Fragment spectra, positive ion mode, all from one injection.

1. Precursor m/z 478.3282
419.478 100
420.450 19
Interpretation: Tentative composition C24H49NO6P+. Some main peaks are unassigned, so the spectrum may be mixed. tR 20.0 min.

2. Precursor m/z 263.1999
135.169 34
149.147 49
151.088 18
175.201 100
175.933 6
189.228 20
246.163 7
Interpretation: Composition C17H27O2+; not identified further. This scan alone may not settle the call. Some main peaks are unassigned, so the spectrum may be mixed. tR 20.0 min.

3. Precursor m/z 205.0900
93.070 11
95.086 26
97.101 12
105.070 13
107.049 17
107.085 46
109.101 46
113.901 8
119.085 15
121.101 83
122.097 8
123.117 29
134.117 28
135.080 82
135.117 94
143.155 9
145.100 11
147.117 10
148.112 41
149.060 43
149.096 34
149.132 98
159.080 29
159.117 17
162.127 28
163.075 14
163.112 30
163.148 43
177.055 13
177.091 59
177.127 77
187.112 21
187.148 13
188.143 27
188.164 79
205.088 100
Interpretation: Low-mass fragments fit 159.117 C12H15+, 134.117 C6H16NO2+, 123.117 C9H15+, 109.101 C8H13+, 95.086 C7H11+. tR 20.1 min.

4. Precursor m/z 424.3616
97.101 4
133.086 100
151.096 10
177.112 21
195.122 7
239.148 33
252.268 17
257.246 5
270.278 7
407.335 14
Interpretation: Neutral losses: NH3 to 407.335. Fragment formulas: 407.335 C22H47O6+, 239.148 C10H23O6+, 151.096 C6H15O4+. [M+NH4]+ of C22H46O6; probably Laureth-5, CCCCCCCCCCCCOCCOCCOCCOCCOCCO or a near isomer. Confidence 0.77. tR 20.1 min.
Possible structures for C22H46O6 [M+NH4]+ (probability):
  0.77 Laureth-5, CCCCCCCCCCCCOCCOCCOCCOCCOCCO
  0.23 other

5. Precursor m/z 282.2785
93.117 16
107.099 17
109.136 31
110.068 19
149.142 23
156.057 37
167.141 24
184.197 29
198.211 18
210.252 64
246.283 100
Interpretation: Tentative composition C18H36NO+. Some main peaks are unassigned, so the spectrum may be mixed. tR 20.2 min.

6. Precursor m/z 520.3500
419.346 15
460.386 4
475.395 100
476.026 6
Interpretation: Tentative composition C30H51NO4P+. This scan alone may not settle the call. Some main peaks are unassigned, so the spectrum may be mixed. tR 20.3 min.

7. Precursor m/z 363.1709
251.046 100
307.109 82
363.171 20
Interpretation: Neutral losses: C4H8 to 307.109. Ion C20H28O4P+, likely [M+H]+ of C20H27O4P; structure open. Confidence 0.72. tR 20.3 min.
Possible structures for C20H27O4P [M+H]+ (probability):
  0.28 bis(4-tert-butylphenyl) hydrogen phosphate, CC(C)(C)c1ccc(OP(=O)(O)Oc2ccc(C(C)(C)C)cc2)cc1
  0.08 bis(2-tert-butylphenyl) hydrogen phosphate, CC(C)(C)c1ccccc1OP(=O)(O)Oc1ccccc1C(C)(C)C
  0.64 other

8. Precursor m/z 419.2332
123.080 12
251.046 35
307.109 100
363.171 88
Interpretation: Neutral losses: C4H8 to 363.171. Peaks explained: 363.171 C20H28O4P+, 307.109 C16H20O4P+. Tentatively CC(C)(C)c1ccc(OP(=O)(O)Oc2ccccc2C(C)(C)C)c(C(C)(C)C)c1 or a related isomer (C24H35O4P, [M+H]+). Confidence 0.50. tR 20.3 min.
Possible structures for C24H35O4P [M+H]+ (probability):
  0.11 CC(C)(C)c1ccc(OP(=O)(O)Oc2ccccc2C(C)(C)C)c(C(C)(C)C)c1
  0.05 CC(C)(C)c1ccc(OP(=O)(O)Oc2ccc(C(C)(C)C)cc2C(C)(C)C)cc1 (in silico)
  0.84 other

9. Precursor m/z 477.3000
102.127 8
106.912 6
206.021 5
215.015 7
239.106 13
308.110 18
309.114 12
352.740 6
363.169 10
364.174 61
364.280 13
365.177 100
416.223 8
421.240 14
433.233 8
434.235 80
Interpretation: Neutral losses: C4H8 to 421.240. Low-mass fragments fit 102.127 C6H16N+. tR 20.4 min.

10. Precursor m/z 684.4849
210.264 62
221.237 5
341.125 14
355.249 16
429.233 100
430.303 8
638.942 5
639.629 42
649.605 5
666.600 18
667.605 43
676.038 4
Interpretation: Reads as siloxane background ion. This scan alone may not settle the call. Confidence 0.93. tR 20.4 min.

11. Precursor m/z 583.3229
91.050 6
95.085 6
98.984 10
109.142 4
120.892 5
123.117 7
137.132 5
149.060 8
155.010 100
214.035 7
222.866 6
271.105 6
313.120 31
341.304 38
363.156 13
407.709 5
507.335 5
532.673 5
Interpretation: A weak lead: LPI 18:0, C27H53O12P, [M+H-H2O]+. Confidence 0.51. tR 20.4 min.

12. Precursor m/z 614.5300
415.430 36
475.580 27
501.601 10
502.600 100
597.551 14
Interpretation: Reads as inorganic or metal-containing ion. This scan alone may not settle the call. Confidence 0.78. tR 20.4 min.

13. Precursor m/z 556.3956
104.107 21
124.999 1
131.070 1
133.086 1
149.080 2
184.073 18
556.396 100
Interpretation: Low-mass fragments fit 104.107 C5H14NO+. Possible markers: 104.107 (choline). Ranked ion formulas (unconfirmed): C27H59NO8P+, score 0.31. tR 20.5 min.

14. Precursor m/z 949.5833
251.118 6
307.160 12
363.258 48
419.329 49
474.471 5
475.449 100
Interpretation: Tentative composition C56H87O8P2+. This scan alone may not settle the call. Confidence 0.74. tR 20.5 min.
Possible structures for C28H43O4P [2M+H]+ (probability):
  0.29 bis(2,4-ditert-butylphenyl) hydrogen phosphate, CC(C)(C)c1ccc(OP(=O)(O)Oc2ccc(C(C)(C)C)cc2C(C)(C)C)c(C(C)(C)C)c1
  0.03 bis(2,6-ditert-butylphenyl) hydrogen phosphate, CC(C)(C)c1cccc(C(C)(C)C)c1OP(=O)(O)Oc1c(C(C)(C)C)cccc1C(C)(C)C
  0.68 other

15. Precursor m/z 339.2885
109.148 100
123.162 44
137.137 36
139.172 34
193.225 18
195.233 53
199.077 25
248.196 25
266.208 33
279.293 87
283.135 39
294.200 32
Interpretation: Composition C21H39O3+; not identified further. This scan alone may not settle the call. Some main peaks are unassigned, so the spectrum may be mixed. tR 20.6 min.

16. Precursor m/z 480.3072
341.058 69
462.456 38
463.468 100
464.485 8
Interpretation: Tentative composition C23H47NO7P+. This scan alone may not settle the call. Some main peaks are unassigned, so the spectrum may be mixed. tR 20.6 min.

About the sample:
Organism: Homo sapiens
Mass spectrometer: LTQ Orbitrap Velos
Time: 12 h
Material: primary human airway epithelial cells
Treatment: icMERS-CoV infection
Method: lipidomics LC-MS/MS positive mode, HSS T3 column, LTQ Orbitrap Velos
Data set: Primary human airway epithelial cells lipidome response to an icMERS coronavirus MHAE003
